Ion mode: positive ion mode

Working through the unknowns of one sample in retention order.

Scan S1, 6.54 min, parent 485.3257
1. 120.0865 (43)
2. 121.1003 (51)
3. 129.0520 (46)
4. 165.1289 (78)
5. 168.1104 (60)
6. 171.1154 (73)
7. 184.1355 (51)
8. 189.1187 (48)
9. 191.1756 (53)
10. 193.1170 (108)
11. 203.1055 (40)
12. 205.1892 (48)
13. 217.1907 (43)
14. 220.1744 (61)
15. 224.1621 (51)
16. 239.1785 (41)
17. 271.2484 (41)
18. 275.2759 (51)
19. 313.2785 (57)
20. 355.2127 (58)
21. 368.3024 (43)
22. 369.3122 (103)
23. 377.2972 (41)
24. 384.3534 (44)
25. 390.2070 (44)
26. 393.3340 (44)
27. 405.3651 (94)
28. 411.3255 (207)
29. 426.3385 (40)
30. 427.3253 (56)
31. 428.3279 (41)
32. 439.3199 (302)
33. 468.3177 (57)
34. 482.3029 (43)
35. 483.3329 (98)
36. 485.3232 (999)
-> Composition C30H45O5+; not identified further.

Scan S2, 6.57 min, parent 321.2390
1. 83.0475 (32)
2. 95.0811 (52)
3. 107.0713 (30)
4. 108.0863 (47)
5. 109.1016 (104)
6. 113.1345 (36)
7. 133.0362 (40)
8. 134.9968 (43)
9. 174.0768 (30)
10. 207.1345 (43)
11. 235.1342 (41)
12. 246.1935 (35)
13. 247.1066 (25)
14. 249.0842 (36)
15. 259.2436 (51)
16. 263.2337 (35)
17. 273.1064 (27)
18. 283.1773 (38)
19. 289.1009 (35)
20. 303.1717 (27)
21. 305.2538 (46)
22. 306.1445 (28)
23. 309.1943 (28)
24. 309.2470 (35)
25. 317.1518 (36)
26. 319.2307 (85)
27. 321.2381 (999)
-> Ion formula probably C18H34NaO3+. Another ion of the same compound would help confirm this.

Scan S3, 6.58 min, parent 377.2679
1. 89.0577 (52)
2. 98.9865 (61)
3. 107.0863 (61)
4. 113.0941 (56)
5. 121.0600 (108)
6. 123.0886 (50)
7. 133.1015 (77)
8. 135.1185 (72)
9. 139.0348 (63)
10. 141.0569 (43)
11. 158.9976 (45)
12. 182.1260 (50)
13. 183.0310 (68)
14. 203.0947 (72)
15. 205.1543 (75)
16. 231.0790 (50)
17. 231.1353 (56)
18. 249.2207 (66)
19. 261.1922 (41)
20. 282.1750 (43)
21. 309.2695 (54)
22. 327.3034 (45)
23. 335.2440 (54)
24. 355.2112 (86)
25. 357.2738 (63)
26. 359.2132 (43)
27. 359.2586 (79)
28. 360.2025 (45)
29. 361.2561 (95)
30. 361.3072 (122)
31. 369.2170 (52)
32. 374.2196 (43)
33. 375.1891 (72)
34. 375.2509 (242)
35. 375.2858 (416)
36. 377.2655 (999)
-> Ion formula probably C21H38NaO4+. Another ion of the same compound would help confirm this.

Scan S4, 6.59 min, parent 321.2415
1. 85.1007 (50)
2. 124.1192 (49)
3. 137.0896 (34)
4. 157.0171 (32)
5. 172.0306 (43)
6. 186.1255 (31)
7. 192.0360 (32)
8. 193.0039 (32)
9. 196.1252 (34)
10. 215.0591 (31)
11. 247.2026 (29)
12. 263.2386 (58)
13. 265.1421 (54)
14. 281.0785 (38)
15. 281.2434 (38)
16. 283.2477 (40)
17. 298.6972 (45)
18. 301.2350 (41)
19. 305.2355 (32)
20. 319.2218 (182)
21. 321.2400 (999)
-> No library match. Formula: undetermined. Losses from the precursor: HF to 301.2350. Small ions: 85.1007 C6H13+.

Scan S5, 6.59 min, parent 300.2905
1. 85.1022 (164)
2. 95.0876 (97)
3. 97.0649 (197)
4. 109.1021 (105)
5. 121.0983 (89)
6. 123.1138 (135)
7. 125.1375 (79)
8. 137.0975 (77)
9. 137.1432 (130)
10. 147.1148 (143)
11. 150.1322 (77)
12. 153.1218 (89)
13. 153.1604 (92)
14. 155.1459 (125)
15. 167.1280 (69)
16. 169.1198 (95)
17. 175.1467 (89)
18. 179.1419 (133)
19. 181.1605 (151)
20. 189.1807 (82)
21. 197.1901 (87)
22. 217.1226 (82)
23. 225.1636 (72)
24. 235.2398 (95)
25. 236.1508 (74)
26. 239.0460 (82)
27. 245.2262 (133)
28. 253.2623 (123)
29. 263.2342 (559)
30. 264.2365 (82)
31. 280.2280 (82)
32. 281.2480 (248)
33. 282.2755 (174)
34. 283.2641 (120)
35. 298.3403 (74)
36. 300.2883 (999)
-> Ion formula probably C18H38NO2+.

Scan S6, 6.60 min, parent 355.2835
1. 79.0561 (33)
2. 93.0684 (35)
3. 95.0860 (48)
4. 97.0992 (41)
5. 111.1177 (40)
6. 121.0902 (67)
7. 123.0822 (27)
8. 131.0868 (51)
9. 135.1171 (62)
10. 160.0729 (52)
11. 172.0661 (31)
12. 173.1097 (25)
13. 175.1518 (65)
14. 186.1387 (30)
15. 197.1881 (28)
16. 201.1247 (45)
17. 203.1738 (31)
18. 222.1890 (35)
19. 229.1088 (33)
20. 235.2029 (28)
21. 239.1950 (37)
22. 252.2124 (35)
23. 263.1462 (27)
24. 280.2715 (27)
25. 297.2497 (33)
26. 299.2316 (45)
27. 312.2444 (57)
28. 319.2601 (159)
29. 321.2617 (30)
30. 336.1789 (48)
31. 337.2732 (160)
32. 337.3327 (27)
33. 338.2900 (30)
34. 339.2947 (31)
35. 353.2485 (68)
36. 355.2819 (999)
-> Composition C21H39O4+; not identified further.

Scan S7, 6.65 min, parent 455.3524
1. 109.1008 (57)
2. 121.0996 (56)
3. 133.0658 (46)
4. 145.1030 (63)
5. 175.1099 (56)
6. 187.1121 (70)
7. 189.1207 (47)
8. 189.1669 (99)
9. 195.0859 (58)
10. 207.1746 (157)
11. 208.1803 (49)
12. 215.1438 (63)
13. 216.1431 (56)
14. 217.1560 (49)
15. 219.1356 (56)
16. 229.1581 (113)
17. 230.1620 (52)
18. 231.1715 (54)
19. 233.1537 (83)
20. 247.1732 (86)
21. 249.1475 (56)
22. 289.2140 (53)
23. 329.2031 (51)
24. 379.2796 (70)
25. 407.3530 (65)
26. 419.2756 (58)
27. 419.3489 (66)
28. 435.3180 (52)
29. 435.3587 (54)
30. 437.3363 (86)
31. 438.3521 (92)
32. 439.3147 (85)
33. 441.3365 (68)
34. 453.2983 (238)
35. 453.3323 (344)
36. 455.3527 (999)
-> Ion formula probably C30H47O3+.

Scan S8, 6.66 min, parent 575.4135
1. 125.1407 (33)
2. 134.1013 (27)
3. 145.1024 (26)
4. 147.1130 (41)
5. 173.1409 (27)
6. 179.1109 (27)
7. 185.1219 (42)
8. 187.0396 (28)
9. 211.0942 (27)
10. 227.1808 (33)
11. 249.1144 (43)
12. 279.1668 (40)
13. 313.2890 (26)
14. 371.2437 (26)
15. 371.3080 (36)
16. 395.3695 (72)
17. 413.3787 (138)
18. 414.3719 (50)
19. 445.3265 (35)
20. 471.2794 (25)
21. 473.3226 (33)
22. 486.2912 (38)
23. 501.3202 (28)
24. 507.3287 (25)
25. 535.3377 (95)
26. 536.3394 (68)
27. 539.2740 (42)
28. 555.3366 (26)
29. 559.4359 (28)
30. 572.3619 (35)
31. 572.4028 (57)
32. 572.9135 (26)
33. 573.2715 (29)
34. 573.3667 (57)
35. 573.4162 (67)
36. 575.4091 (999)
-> Ion formula probably C29H60NaO9+. A better scan would help confirm this.

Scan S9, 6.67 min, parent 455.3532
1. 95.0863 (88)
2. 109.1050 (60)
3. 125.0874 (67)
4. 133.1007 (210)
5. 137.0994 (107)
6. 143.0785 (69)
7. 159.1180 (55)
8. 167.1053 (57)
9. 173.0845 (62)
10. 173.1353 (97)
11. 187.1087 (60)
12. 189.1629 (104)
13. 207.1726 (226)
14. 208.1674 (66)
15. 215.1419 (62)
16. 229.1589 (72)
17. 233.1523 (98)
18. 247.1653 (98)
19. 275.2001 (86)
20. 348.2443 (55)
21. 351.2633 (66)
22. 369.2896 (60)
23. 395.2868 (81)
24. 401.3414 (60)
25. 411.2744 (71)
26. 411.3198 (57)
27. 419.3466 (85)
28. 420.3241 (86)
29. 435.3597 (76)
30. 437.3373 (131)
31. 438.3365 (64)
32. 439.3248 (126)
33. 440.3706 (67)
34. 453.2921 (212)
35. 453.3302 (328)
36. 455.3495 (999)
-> Ion formula probably C30H47O3+.

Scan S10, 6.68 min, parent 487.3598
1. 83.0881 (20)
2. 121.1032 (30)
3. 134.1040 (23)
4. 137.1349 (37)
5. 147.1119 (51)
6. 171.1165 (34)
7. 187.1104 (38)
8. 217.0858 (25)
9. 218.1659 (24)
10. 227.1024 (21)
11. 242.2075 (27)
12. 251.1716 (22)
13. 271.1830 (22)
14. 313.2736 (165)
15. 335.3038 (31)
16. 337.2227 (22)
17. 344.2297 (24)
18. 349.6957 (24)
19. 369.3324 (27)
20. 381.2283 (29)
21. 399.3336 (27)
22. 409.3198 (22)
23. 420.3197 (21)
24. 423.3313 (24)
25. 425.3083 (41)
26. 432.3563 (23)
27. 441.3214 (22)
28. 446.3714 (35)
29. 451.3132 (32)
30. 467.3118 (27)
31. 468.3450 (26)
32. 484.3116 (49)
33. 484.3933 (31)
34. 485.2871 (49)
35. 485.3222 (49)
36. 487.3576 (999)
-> Ion formula probably C25H52NaO7+. A better scan would help confirm this.

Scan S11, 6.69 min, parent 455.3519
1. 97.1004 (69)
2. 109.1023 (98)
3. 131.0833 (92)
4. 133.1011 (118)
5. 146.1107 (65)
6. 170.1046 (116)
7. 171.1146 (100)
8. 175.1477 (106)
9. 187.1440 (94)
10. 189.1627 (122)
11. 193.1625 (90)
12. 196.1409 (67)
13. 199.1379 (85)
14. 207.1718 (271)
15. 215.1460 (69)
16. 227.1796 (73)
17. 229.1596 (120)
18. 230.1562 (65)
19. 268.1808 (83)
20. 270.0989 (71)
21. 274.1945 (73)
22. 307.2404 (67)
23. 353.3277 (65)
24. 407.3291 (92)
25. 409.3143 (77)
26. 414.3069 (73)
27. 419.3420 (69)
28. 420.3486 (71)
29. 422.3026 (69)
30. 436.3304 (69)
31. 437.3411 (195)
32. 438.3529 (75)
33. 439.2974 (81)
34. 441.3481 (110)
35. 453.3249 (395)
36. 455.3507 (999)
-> Composition C30H47O3+; not identified further.

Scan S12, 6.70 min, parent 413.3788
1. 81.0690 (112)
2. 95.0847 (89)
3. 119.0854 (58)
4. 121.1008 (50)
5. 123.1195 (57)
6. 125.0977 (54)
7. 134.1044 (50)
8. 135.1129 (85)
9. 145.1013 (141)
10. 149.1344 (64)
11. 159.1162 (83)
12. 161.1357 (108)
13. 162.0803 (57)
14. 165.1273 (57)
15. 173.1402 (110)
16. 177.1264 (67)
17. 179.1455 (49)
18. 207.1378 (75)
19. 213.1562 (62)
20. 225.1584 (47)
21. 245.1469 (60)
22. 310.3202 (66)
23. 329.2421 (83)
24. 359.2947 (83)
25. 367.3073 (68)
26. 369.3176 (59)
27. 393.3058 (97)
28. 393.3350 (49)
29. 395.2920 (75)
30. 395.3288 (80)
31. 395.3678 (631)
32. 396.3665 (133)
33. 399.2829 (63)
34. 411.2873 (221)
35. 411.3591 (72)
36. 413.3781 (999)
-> Ion formula probably C29H49O+.

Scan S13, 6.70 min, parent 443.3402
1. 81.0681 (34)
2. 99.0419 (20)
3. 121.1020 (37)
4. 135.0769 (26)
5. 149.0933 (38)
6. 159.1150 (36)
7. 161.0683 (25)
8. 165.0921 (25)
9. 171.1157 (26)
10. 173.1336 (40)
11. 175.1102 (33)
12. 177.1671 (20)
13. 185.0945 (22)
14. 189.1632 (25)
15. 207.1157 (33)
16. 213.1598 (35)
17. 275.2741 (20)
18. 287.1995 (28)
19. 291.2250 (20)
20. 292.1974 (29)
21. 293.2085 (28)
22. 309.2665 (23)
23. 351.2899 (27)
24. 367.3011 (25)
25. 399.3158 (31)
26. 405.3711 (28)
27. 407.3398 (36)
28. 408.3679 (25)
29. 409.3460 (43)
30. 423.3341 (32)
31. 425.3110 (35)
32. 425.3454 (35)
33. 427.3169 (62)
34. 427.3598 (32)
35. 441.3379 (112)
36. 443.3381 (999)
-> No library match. Formula: undetermined. Losses from the precursor: HF to 423.3341. Small ions: 171.1157 C13H15+.

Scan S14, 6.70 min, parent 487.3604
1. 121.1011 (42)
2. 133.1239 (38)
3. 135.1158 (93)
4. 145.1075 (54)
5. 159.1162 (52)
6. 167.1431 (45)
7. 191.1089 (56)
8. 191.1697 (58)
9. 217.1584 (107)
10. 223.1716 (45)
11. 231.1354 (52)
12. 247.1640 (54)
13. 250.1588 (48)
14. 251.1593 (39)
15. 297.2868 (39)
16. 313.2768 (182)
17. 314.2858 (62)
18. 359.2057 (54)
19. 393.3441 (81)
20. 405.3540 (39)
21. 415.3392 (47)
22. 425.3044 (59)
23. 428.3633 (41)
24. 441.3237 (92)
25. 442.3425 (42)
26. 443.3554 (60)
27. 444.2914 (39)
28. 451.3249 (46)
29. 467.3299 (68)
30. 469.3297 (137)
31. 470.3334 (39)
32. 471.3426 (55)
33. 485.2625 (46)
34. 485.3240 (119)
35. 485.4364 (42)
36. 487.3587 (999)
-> Ion formula probably C25H52NaO7+. A better scan would help confirm this.

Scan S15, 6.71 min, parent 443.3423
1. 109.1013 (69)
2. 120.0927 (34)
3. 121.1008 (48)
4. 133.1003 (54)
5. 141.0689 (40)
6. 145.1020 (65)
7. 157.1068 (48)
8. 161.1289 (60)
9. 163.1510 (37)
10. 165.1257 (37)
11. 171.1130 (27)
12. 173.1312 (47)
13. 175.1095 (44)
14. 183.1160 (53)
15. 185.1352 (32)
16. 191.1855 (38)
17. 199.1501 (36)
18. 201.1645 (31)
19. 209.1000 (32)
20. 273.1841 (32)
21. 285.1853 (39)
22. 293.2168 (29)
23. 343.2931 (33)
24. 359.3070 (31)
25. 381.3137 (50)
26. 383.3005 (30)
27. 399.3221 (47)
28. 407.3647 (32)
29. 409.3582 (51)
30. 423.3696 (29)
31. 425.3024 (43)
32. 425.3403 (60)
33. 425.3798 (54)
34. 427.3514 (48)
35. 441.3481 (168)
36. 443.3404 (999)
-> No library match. Formula: undetermined. Losses from the precursor: HCl to 407.3647. Small ions: 141.0689 C11H9+, 133.1003 C10H13+, 121.1008 C9H13+, 109.1013 C8H13+.

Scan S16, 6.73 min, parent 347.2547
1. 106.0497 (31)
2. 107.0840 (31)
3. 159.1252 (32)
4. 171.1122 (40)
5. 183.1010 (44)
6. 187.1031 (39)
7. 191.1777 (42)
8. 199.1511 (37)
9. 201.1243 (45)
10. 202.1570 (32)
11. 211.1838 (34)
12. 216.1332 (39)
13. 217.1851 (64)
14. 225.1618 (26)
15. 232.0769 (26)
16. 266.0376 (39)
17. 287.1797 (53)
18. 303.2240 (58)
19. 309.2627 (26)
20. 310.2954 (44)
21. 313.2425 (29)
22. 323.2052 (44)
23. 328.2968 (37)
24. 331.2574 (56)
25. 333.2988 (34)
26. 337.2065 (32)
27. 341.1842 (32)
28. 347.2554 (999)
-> Composition C20H36NaO3+; not identified further. Another ion of the same compound would help confirm this.
